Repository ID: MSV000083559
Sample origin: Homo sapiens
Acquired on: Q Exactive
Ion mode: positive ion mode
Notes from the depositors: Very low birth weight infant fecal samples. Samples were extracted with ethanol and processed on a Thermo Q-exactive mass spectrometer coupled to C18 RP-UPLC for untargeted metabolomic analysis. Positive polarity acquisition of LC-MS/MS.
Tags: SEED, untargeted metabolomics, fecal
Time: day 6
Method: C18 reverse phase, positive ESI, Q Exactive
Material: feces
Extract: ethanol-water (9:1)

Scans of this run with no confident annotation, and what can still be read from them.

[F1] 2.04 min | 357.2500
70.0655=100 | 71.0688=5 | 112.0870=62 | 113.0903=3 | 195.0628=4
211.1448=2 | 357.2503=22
Fragments with one fitting formula: 70.0655 C4H8N+. Possible markers: 70.0655 (proline immonium). Tentative formulas, best first: C17H33N4O4+, score 0.41.

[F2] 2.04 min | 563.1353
87.0442=12 <C4H7O2+> | 89.0598=100 <C4H9O2+> | 131.0703=3 | 133.0860=51 <C6H13O3+> | 177.1122=12 <C8H17O4+>
365.0844=3 | 563.1344=4 <precursor>
Tentatively COc1cc(C(=O)OCC2OC(Oc3c(OC)cc(C(=O)O)cc3OC)C(O)C(O)C2O)cc(OC)c1O or a related isomer (C24H28O14, [M+Na]+). This scan alone may not settle the call.
Structure candidates for C24H28O14 [M+Na]+, most likely first: COc1cc(C(=O)OCC2OC(Oc3c(OC)cc(C(=O)O)cc3OC)C(O)C(O)C2O)cc(OC)c1O (29%) | COc1cc(C(=O)OCC2OC(OC(=O)c3cc(OC)c(O)c(OC)c3)C(O)C(O)C2O)cc(OC)c1O (8%) | none of these (63%)

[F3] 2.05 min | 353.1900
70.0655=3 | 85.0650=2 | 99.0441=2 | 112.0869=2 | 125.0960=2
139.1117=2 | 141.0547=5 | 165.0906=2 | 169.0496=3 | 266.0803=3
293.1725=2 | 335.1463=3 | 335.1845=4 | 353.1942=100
Fragments with one fitting formula: 70.0655 C4H8N+. Possible markers: 70.0655 (proline immonium).

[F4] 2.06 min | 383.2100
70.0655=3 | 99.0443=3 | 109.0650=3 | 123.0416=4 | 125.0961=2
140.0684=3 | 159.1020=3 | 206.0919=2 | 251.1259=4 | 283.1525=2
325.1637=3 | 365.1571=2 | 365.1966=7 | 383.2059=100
Fragments with one fitting formula: 70.0655 C4H8N+. Possible markers: 70.0655 (proline immonium). Tentative formulas, best first: C21H27N4O3+, score 0.10.

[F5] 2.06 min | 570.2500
181.0495=10 <C9H9O4+> | 189.0915=9 <C12H13O2+> | 219.1019=60 <C13H15O3+> | 220.1051=7 | 249.1122=100 <C14H17O4+>
250.1160=13
C27H40NO12+; most likely C27H36O12 as [M+NH4]+. No structure assigned. Likely class: Lignan glycosides.
Structure candidates for C27H36O12 [M+NH4]+, most likely first: Lyoniside, COc1cc(C2c3c(cc(OC)c(O)c3OC)CC(CO)C2COC2OCC(O)C(O)C2O)cc(OC)c1O (30%) | none of these (70%)

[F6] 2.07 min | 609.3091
87.0441=5 <C4H7O2+> | 89.0598=18 <C4H9O2+> | 116.8427=1 | 131.0701=1 <C6H11O3+> | 133.0659=1 <C9H9O+>
133.0860=11 <C6H13O3+> | 134.0891=1 | 177.1124=2 <C8H17O4+> | 181.0493=1 <C9H9O4+> | 309.1686=1
323.1473=1 | 326.0960=1 | 351.1806=1 | 609.3099=100 <precursor>
C26H50NaO14+; most likely C26H50O14 as [M+Na]+. No structure assigned. Another ion of the same compound would help confirm this.

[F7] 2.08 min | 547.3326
87.0442=11 <C4H7O2+> | 89.0598=100 <C4H9O2+ (*CCOCCO)> | 90.0631=4 | 103.0391=5 <C4H7O3+> | 131.0703=3
133.0860=48 <C6H13O3+ (*CCOCCOCCO)> | 134.0893=3 | 177.1123=10 <C8H17O4+ (*CCOCCOCCOCCO)>
Likely dodecaethylene glycol, OCCOCCOCCOCCOCCOCCOCCOCCOCCOCCOCCOCCO (C24H50O13, [M+H]+).
Structure candidates for C24H50O13 [M+H]+, most likely first: dodecaethylene glycol, OCCOCCOCCOCCOCCOCCOCCOCCOCCOCCOCCOCCO (84%) | none of these (16%)

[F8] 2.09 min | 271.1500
97.0649=100 <C6H9O+> | 99.0441=33 <C5H7O2+> | 123.0805=21 <C8H11O+> | 127.0754=30 <C7H11O2+> | 141.0546=46 <C7H9O3+>
141.0911=29 <C8H13O2+> | 159.0806=30 | 173.0961=22 | 193.1223=22 <C12H17O2+ (loss of H7NaO3)> | 219.1019=54
235.1327=22 | 237.1122=50 | 255.1227=34 | 271.1503=39 <precursor>
Tentative composition C12H24NaO5+. Possibly formed in the source.

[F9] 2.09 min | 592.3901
87.0442=12 <C4H7O2+> | 89.0598=100 <C4H9O2+> | 90.0631=5 | 131.0704=3 | 133.0860=56 <C6H13O3+>
134.0893=4 | 177.1123=13 <C8H17O4+> | 447.3480=2
C26H58NO13+; most likely C26H54O13 as [M+NH4]+. No structure assigned. Likely class: Organooxygen compounds.
Structure candidates for C26H54O13 [M+NH4]+, most likely first: CCOCCOCCOCCOCCOCCOCCOCCOCCOCCOCCOCCOCCO (43%) | OCCOCCOCCOCCOCCOCCCCOCCOCCOCCOCCOCCOCCO (5%) | none of these (52%)

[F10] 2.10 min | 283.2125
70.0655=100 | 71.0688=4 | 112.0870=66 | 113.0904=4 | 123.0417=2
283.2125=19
Fragments with one fitting formula: 70.0655 C4H8N+. Possible markers: 70.0655 (proline immonium). Tentative formulas, best first: C14H27N4O2+, score 0.34.

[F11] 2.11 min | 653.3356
87.0441=4 <C4H7O2+> | 89.0598=15 <C4H9O2+> | 131.0707=1 <C6H11O3+> | 133.0861=10 <C6H13O3+> | 137.0595=1 <C8H9O2+>
140.0678=2 | 151.0393=1 <C8H7O3+> | 177.1128=3 <C8H17O4+> | 181.0501=3 <C9H9O4+> | 249.1121=2 <C14H17O4+>
307.1504=1 | 323.1466=1 | 353.1938=3 | 653.3357=100 <precursor>
C28H54NaO15+; most likely C28H54O15 as [M+Na]+. No structure assigned. Another ion of the same compound would help confirm this.

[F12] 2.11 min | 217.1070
55.0547=9 <C4H7+> | 83.0493=16 <C5H7O+> | 85.0285=9 <C4H5O2+> | 89.0598=17 <C4H9O2+> | 101.0598=17 <C5H9O2+>
111.0441=67 <C6H7O2+> | 112.0475=5 | 129.0547=21 <C6H9O3+ (loss of C4H8O2)> | 155.0704=98 <C8H11O3+ (loss of C2H6O2)> | 156.0737=9
173.0810=100 <C8H13O4+ (loss of C2H4O)> | 174.0844=9 | 199.0965=15 <C10H15O4+ (loss of H2O)> | 217.1071=82 <precursor>
[M+H]+ of C10H16O5; best candidate, uncertain: Lactone G (AA-DEG), O=C1CCCCC(=O)OCCOCCO1.
Structure candidates for C10H16O5 [M+H]+, most likely first: Lactone G (AA-DEG), O=C1CCCCC(=O)OCCOCCO1 (62%) | none of these (38%)

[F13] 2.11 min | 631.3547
69.0339=16 <C4H5O+> | 73.0286=6 <C3H5O2+> | 83.0493=8 <C5H7O+> | 87.0442=36 <C4H7O2+> | 89.0598=100 <C4H9O2+>
99.0441=31 <C5H7O2+> | 103.0390=6 <C4H7O3+> | 111.0442=16 <C6H7O2+> | 125.0599=8 <C7H9O2+> | 133.0860=55 <C6H13O3+>
155.0704=16 <C8H11O3+> | 173.0810=6 <C8H13O4+> | 177.1122=9 <C8H17O4+> | 181.0495=12 <C9H9O4+>
C28H55O15+; most likely C28H54O15 as [M+H]+. No structure assigned.
Structure candidates for C28H54O15 [M+H]+, most likely first: OCCOCCOCCOCCOCCOCCOC1COC2C(OCCOCCOCCOCCOCCO)COC12 (in silico) (17%) | none of these (83%)

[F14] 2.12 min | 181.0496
65.0390=7 <C5H5+> | 67.0546=4 <C5H7+> | 85.0286=6 <C4H5O2+ (loss of C5H4O2)> | 95.0492=3 <C6H7O+ (loss of C3H2O3)> | 97.0649=3 <C6H9O+ (loss of C3O3)>
110.0363=4 <C6H6O2+•> | 111.0444=3 <C6H7O2+ (loss of C3H2O2)> | 121.1012=4 | 125.0597=3 <C7H9O2+ (loss of C2O2)> | 135.0805=3
142.0263=3 <C6H6O4+•> | 153.0549=3 <C8H9O3+ (loss of CO)> | 171.0653=18 | 181.0496=100 <precursor>
Composition C9H9O4+; not identified further. Possibly formed in the source.

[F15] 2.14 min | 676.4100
69.0339=14 <C4H5O+> | 73.0287=5 <C3H5O2+> | 83.0493=7 <C5H7O+> | 87.0442=37 <C4H7O2+> | 89.0598=100 <C4H9O2+>
99.0441=24 <C5H7O2+> | 103.0389=7 <C4H7O3+> | 111.0441=14 <C6H7O2+> | 125.0598=7 <C7H9O2+> | 131.0704=7 <C6H11O3+>
133.0860=56 <C6H13O3+> | 134.0893=5 | 155.0704=16 <C8H11O3+> | 177.1122=10 <C8H17O4+>
Tentative composition C30H62NO15+.
Structure candidates for C30H58O15 [M+NH4]+, most likely first: CCOCCOCCOCCOCCOCCOC1COC2C(OCCOCCOCCOCCOCCOCCO)COC12 (in silico) (12%) | none of these (88%)
